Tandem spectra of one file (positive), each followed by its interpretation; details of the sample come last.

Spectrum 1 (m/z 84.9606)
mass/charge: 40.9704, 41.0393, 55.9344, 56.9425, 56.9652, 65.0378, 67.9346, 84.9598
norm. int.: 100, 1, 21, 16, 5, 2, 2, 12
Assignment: Reads as inorganic or metal-containing ion.

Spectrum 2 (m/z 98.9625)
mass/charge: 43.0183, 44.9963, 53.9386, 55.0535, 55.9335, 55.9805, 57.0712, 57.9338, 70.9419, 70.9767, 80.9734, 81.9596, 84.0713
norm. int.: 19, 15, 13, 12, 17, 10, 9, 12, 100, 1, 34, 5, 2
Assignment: Reads as inorganic or metal-containing ion.

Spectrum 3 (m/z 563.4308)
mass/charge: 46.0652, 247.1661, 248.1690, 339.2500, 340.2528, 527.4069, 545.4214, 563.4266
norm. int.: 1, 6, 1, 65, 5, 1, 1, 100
ion: -, C14H24NaO2+, -, -, -, -, -, C32H60NaO6+ precursor
Assignment: Best ion formula, uncertain: C32H60NaO6+.

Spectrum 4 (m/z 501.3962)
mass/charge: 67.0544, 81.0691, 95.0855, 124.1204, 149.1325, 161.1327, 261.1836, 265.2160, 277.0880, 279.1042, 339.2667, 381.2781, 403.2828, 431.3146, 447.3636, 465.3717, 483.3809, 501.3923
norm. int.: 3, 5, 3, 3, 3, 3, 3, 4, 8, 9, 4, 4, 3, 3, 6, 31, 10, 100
ion: C5H7+, C6H9+, C7H11+, -, C11H17+, C12H17+, C17H25O2+, C17H29O2+, -, -, C24H35O+, -, C25H39O4+ (loss of C7H14), C27H43O4+ (loss of C5H10), C32H47O+ (loss of 3 H2O), C32H49O2+ (loss of 2 H2O), C32H51O3+ (loss of H2O), C32H53O4+ precursor
Assignment: Best ion formula, uncertain: C32H53O4+.

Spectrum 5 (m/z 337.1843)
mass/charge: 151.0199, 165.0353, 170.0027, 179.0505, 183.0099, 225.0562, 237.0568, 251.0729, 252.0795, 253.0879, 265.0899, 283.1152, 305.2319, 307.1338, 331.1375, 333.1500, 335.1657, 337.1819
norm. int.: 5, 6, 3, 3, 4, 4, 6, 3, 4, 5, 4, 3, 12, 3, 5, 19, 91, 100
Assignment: Probably not a sample metabolite as such: iron adduct ion, FeC18H33O2+.

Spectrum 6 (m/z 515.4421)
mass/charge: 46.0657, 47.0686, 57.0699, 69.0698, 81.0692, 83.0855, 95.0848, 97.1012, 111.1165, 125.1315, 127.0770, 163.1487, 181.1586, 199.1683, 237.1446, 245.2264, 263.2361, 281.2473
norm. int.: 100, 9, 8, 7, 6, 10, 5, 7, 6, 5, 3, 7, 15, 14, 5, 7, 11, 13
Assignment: Small ions: 163.1487 C12H19+, 111.1165 C8H15+, 97.1012 C7H13+, 83.0855 C6H11+, 69.0698 C5H9+, 57.0699 C4H9+, 46.0657 C2H8N+. Tentative formulas, best first: C29H59N2O5+ (score 0.16, explains 92%). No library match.

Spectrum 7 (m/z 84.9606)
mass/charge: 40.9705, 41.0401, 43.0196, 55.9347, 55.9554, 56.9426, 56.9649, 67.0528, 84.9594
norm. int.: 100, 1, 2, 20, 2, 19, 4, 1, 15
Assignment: Reads as inorganic or metal-containing ion.

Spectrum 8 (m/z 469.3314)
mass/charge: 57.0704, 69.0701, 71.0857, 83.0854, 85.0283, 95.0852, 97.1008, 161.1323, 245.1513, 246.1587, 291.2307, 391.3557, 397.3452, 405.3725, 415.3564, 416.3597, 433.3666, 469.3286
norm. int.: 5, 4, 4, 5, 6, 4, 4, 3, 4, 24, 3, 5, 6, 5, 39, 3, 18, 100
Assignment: Small ions: 161.1323 C12H17+, 97.1008 C7H13+, 85.0283 C4H5O2+, 83.0854 C6H11+, 71.0857 C5H11+, 69.0701 C5H9+, 57.0704 C4H9+. No confident formula. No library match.

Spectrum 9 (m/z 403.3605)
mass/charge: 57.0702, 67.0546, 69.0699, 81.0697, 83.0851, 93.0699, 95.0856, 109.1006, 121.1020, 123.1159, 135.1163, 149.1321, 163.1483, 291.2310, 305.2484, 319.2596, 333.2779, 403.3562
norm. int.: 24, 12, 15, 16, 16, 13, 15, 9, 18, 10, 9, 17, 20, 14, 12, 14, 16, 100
ion: C4H9+, C5H7+, C5H9+, C6H9+, C6H11+, C7H9+, C7H11+, C8H13+, C9H13+, C9H15+, C10H15+, C11H17+, C12H19+, C19H31O2+, C20H33O2+ (loss of C7H14), -, C22H37O2+ (loss of C5H10), C27H47O2+ precursor
Assignment: Best ion formula, uncertain: C27H47O2+.
Structure candidates for C27H46O2 [M+H]+, most likely first: CC(C)CCCC(C)C1CCC2C3CC4OC45CC(O)CCC5(C)C3CCC12C, p=0.15; 25-Hydroxycholesterol, CC(CCCC(C)(C)O)C1CCC2C3CC=C4CC(O)CCC4(C)C3CCC12C, p=0.07; CC(C)CCCC(C)C1CCC2C3CCC4CC(O)CCC4(C)C3C(=O)CC12C, p=0.05; something else, p=0.73

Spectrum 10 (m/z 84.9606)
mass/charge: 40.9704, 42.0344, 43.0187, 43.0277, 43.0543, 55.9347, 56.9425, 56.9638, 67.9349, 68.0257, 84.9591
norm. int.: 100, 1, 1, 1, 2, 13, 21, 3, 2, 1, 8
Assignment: Reads as inorganic or metal-containing ion.

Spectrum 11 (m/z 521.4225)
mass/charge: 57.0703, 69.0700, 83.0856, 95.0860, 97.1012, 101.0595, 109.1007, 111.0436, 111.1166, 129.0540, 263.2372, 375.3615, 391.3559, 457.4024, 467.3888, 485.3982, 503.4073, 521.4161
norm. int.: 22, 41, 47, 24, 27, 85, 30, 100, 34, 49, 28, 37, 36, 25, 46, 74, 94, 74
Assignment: Mass differences fit H2O to 503.4073, 2 H2O to 485.3982, 3 H2O to 467.3888, C6H10O4 to 375.3615. Small ions: 111.1166 C8H15+, 97.1012 C7H13+, 95.0860 C7H11+, 83.0856 C6H11+, 69.0700 C5H9+, 57.0703 C4H9+. No confident formula. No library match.

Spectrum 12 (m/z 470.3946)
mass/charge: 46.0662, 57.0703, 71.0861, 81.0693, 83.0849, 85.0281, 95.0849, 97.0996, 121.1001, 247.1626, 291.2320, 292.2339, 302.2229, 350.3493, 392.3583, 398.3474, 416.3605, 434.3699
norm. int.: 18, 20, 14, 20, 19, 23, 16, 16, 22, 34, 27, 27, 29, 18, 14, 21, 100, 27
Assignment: Mass differences fit 2 H2O to 434.3699, 3 H2O to 416.3605. Small ions: 97.0996 C7H13+, 83.0849 C6H11+, 71.0861 C5H11+, 57.0703 C4H9+, 46.0662 C2H8N+. No confident formula. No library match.

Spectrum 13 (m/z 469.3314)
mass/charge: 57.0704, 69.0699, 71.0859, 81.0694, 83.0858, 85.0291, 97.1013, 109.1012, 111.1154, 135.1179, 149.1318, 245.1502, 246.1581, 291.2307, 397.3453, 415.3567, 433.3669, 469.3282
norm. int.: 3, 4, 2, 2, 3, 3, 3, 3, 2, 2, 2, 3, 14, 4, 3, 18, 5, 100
ion: C4H9+, C5H9+, C5H11+, C6H9+, C6H11+, C4H5O2+, C7H13+, C8H13+, C8H15+, C10H15+, C11H17+, C14H22NaO2+, -, -, -, -, -, C28H46NaO4+ precursor
Assignment: Ion formula C28H46NaO4+; adduct and structure open. This ion alone may not settle the call.

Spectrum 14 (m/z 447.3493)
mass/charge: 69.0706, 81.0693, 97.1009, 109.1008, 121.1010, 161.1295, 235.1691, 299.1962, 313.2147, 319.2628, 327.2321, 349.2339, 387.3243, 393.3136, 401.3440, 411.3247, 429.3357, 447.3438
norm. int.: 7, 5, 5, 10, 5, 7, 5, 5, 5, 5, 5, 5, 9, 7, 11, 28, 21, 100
ion: C5H9+, C6H9+, C7H13+, C8H13+, C9H13+, -, C15H23O2+, -, -, C21H35O2+, -, C21H33O4+ (loss of C7H14), C26H43O2+ (loss of C2H4O2), C28H41O+ (loss of 3 H2O), C27H45O2+ (loss of CH2O2), C28H43O2+ (loss of 2 H2O), C28H45O3+ (loss of H2O), C28H47O4+ precursor
Assignment: Best ion formula, uncertain: C28H47O4+.

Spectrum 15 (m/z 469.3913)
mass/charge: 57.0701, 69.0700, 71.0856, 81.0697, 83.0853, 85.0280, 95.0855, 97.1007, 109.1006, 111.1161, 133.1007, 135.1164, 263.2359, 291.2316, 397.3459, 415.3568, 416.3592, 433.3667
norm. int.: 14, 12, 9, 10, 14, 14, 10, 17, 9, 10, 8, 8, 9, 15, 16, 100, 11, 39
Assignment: Mass differences fit 2 H2O to 433.3667, 3 H2O to 415.3568. Tentative formulas, best first: C28H53O5+ (score 0.62, explains 91%). If right, neutral C28H52O5, [M+H]+. Assuming C28H53O5+: fragments: 433.3667 C28H49O3+, 415.3568 C28H47O2+, 397.3459 C28H45O+, 263.2359 C18H31O+, 135.1164 C10H15+, 133.1007 C10H13+, 111.1161 C8H15+, 109.1006 C8H13+, 97.1007 C7H13+, 95.0855 C7H11+, 85.0280 C4H5O2+, 83.0853 C6H11+, 81.0697 C6H9+, 71.0856 C5H11+, 69.0700 C5H9+, 57.0701 C4H9+. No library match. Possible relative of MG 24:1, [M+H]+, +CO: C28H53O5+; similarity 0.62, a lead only.

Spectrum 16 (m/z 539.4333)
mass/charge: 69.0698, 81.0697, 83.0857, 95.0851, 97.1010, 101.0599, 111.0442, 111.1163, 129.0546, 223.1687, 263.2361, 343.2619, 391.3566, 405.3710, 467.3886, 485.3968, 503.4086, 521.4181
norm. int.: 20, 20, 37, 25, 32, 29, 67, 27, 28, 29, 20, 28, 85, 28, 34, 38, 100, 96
ion: C5H9+, C6H9+, C6H11+, C7H11+, C7H13+, C5H9O2+, C6H7O2+, C8H15+, C6H9O3+, C14H23O2+, C18H31O+, -, C26H47O2+, C27H49O2+, C32H51O2+ (loss of H8O4), C32H53O3+ (loss of 3 H2O), C32H55O4+ (loss of 2 H2O), C32H57O5+ (loss of H2O)
Assignment: Best ion formula, uncertain: C32H59O6+.
Structure candidates for C32H58O6 [M+H]+, most likely first: 13,20-dioxodotriacontanedioic acid, O=C(O)CCCCCCCCCCCC(=O)CCCCCCC(=O)CCCCCCCCCCCC(=O)O, p=0.10; ditridecanoyl hexanedioate, CCCCCCCCCCCCC(=O)OC(=O)CCCCC(=O)OC(=O)CCCCCCCCCCCC, p=0.03; something else, p=0.87

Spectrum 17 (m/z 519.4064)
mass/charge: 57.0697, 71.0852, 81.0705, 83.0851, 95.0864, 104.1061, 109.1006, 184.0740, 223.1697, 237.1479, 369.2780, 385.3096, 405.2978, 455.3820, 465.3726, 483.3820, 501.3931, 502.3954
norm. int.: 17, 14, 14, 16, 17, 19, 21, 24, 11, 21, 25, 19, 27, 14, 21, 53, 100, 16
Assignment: Mass differences fit H2O to 501.3931, 2 H2O to 483.3820, 3 H2O to 465.3726. Small ions: 104.1061 C5H14NO+, 95.0864 C7H11+, 83.0851 C6H11+, 81.0705 C6H9+, 71.0852 C5H11+, 57.0697 C4H9+. Tentative formulas, best first: C27H55N2O7+ (score 0.11, explains 95%). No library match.

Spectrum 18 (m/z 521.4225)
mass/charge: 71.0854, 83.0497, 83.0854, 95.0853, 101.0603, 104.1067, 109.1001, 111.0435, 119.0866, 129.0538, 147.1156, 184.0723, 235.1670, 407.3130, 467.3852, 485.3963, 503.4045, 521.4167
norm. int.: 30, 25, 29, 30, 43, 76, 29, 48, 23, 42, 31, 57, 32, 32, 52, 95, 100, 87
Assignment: Mass differences fit 2 H2O to 485.3963, 3 H2O to 467.3852. Small ions: 104.1067 C5H14NO+, 83.0854 C6H11+, 71.0854 C5H11+. No confident formula. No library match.

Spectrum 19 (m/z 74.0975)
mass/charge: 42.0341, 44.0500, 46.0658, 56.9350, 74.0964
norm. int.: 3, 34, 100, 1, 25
ion: -, C2H6N+ (loss of C2H6), C2H8N+ (loss of C2H4), -, C4H12N+ precursor
Assignment: Ion formula C4H12N+; adduct and structure open. Class: Organonitrogen compounds.

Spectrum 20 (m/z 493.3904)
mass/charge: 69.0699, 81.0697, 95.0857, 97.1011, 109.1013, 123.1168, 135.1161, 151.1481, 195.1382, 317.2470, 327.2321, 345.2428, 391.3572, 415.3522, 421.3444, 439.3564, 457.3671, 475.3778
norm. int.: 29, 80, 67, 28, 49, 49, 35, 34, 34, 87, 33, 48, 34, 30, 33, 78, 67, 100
ion: C5H9+, C6H9+, C7H11+, C7H13+, C8H13+, C9H15+, C10H15+, C11H19+, C12H19O2+, C21H33O2+, -, -, C26H47O2+, -, C30H45O+ (loss of H8O4), C30H47O2+ (loss of 3 H2O), C30H49O3+ (loss of 2 H2O), C30H51O4+ (loss of H2O)
Assignment: Best ion formula, uncertain: C30H53O5+.

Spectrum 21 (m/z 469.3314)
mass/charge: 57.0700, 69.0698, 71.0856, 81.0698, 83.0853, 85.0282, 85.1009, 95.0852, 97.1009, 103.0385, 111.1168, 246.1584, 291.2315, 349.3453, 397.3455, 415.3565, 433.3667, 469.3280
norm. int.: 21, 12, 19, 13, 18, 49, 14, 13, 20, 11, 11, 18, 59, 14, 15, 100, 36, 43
ion: C4H9+, C5H9+, C5H11+, C6H9+, C6H11+, C4H5O2+, C6H13+, C7H11+, C7H13+, C4H7O3+, C8H15+, -, -, -, -, -, -, C28H46NaO4+ precursor
Assignment: Ion formula C28H46NaO4+; adduct and structure open. This ion alone may not settle the call.

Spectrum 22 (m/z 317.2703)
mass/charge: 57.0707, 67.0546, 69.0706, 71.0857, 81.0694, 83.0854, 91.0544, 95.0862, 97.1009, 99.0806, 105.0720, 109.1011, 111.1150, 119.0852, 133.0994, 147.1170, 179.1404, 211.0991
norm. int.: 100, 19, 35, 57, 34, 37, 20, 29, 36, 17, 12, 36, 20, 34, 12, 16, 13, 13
ion: C4H9+, C5H7+, C5H9+, C5H11+, C6H9+, C6H11+, C7H7+, C7H11+, C7H13+, C6H11O+, -, C8H13+, -, C9H11+, -, C11H15+, -, -
Assignment: [M+H]+ of C18H36O4; probably 9,10-Dihydroxystearic acid, CCCCCCCCC(O)C(O)CCCCCCCC(=O)O or a near isomer.

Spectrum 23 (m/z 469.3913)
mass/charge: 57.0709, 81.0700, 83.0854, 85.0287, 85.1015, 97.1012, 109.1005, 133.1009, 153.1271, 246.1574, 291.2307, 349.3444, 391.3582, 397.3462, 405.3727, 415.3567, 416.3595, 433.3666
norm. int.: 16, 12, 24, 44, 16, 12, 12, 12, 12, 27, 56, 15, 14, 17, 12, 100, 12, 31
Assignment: Mass differences fit 2 H2O to 433.3666, 3 H2O to 415.3567, CH2O2 + H2O to 405.3727. Small ions: 97.1012 C7H13+, 85.1015 C6H13+, 85.0287 C4H5O2+, 83.0854 C6H11+, 81.0700 C6H9+, 57.0709 C4H9+. No confident formula. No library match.

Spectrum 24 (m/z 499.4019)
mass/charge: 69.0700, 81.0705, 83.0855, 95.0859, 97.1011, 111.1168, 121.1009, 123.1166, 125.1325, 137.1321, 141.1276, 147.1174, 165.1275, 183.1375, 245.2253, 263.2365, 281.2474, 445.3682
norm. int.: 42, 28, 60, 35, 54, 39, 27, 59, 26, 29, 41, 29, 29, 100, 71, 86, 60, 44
ion: C5H9+, C6H9+, C6H11+, C7H11+, C7H13+, C8H15+, C9H13+, C9H15+, C9H17+, C10H17+, C9H17O+, C11H15+, C11H17O+, C11H19O2+, C18H29+, C18H31O+, C18H33O2+, C29H49O3+ (loss of 3 H2O)
Assignment: Ion C29H55O6+, likely [M+H]+ of C29H54O6; structure open.

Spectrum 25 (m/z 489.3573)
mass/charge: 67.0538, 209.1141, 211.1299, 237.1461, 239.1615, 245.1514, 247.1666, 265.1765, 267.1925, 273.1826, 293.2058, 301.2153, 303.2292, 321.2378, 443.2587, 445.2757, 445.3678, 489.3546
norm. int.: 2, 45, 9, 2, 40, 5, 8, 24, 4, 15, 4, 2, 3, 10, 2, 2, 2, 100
ion: -, C10H18NaO3+, C10H20NaO3+, -, C12H24NaO3+, -, -, C14H26NaO3+, C14H28NaO3+, C16H26NaO2+, C16H30NaO3+, C18H30NaO2+, -, C18H34NaO3+, -, -, C27H50NaO3+ (loss of CO2), C28H50NaO5+ precursor
Assignment: Best ion formula, uncertain: C28H50NaO5+. This ion alone may not settle the call.

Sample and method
Source: Homo sapiens
Instrument: 6545 Q-TOF LC/MS
Study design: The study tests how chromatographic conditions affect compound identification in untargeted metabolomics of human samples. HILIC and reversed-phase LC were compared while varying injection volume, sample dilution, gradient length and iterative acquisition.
Dose: 25 uL injection
Title: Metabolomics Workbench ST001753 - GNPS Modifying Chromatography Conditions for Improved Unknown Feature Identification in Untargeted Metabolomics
